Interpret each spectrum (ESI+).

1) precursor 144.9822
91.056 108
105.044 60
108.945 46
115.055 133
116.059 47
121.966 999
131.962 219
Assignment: Ion C2H7ClO3P+, likely [M+H]+ of C2H6ClO3P; structure open. Some main peaks are unassigned, so the spectrum may be mixed. RT 345 s.

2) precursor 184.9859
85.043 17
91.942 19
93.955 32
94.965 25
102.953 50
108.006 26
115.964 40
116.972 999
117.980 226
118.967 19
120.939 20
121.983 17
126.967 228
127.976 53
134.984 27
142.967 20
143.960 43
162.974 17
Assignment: Reads as inorganic or metal-containing ion. Confidence 0.80. RT 374 s.

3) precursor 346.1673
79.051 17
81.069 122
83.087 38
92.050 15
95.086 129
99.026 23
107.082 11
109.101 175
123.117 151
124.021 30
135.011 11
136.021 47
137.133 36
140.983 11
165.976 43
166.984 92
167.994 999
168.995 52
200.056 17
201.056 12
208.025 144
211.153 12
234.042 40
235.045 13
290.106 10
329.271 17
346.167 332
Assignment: Best ion formula, uncertain: C19H24NO5+. The call may need more than this one scan. Confidence 0.64. RT 328 s.
Peak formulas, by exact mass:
346.167: C19H24NO5+ precursor
208.025: C9H6NO5+ loss of C10H18
123.117: C9H15+
109.101: C8H13+
95.086: C7H11+
81.069: C6H9+

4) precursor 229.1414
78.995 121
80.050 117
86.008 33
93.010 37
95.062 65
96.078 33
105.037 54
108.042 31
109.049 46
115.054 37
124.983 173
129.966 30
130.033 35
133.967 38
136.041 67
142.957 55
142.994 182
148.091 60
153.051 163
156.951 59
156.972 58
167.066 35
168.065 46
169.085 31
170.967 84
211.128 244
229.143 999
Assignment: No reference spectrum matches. No confident formula. Small ions: 109.049 C3H9O4+, 80.050 C5H6N+. RT 340 s.

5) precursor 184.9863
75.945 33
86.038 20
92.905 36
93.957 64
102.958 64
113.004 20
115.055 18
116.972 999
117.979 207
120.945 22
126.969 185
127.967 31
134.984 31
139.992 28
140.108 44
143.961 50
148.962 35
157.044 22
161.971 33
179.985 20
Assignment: Reads as inorganic or metal-containing ion. Confidence 0.80. RT 375 s.

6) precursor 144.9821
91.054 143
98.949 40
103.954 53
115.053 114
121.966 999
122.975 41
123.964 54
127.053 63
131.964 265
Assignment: Reads as inorganic or metal-containing ion. Confidence 0.80. RT 331 s.

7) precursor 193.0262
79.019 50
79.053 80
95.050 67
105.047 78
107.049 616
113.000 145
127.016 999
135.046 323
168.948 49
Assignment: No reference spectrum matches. No confident formula. Small ions: 95.050 C6H7O+, 79.019 C5H3O+. RT 240 s.

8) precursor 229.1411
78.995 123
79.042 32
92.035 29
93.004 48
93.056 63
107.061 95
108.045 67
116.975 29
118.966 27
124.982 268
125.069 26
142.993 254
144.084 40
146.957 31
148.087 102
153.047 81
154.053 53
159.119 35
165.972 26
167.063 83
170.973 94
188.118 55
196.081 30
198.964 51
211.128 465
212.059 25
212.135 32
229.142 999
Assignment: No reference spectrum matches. No confident formula. Small ions: 107.061 C6H7N2+, 93.056 C3H9O3+. RT 369 s.

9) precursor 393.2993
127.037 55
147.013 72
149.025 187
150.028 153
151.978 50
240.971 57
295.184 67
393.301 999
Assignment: The ion is C22H42NaO4+. A better scan would help confirm this. RT 324 s.

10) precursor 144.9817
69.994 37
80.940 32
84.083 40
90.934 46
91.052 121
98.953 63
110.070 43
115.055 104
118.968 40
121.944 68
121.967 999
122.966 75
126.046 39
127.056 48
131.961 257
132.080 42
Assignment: Reads as inorganic or metal-containing ion. Confidence 0.80. RT 347 s.

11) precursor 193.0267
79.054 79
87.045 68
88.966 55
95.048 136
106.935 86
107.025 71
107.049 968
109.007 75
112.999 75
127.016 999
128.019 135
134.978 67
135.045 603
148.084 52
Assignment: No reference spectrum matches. No confident formula. Neutral losses: H3PO4 to 95.048. Small ions: 79.054 C6H7+. RT 226 s.

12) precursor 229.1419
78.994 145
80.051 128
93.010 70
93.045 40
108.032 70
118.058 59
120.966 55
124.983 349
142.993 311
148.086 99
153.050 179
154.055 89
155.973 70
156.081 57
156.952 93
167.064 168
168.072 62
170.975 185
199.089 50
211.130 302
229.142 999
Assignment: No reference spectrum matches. No confident formula. Neutral losses: H2O to 211.130. Small ions: 93.045 C5H5N2+. RT 342 s.

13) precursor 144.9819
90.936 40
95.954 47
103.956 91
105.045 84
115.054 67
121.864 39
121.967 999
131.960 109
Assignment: Reads as inorganic or metal-containing ion. Confidence 0.80. RT 310 s.

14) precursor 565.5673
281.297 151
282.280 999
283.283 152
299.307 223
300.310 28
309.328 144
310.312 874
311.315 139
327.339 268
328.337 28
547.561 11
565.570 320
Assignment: [M+H]+ of C36H72N2O2; probably N-[2-(hexadecanoylamino)ethyl]octadecanamide, CCCCCCCCCCCCCCCCCC(=O)NCCNC(=O)CCCCCCCCCCCCCCC or a near isomer. Confidence 0.73. RT 380 s.
Peak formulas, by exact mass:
565.570: C36H73N2O2+ precursor
327.339: C20H43N2O+
310.312: C20H40NO+
309.328: C20H41N2+
299.307: C18H39N2O+
282.280: C18H36NO+
281.297: C18H37N2+
Candidates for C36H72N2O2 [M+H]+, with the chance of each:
N-[2-(hexadecanoylamino)ethyl]octadecanamide, CCCCCCCCCCCCCCCCCC(=O)NCCNC(=O)CCCCCCCCCCCCCCC, p=73%
something else, p=27%

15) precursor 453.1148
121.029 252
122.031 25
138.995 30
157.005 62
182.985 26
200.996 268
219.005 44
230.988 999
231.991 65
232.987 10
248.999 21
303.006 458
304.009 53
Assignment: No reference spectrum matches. No confident formula. RT 243 s.

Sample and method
MS platform: maXis
Material: pesticide standard mix 1
Method: LC-MS/MS, qTOF maXis II HD
Run type: standard
Study: Pesticide standards on the qTOF Maxis II HD in positive and negative ionisation mode. Collected for the EU project 3D-Plant2Cells
Repository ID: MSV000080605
